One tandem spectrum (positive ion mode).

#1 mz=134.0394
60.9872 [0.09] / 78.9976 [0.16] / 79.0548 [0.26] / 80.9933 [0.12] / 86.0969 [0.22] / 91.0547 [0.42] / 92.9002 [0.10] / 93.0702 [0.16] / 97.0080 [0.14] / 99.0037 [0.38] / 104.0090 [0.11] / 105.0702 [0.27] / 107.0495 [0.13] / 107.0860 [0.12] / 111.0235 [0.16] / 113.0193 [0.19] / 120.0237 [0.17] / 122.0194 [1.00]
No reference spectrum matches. No confident formula. Mass differences fit H2O + NH3 to 99.0037. It comes off at 23 s.

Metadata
Acquired on: Q Exactive
Study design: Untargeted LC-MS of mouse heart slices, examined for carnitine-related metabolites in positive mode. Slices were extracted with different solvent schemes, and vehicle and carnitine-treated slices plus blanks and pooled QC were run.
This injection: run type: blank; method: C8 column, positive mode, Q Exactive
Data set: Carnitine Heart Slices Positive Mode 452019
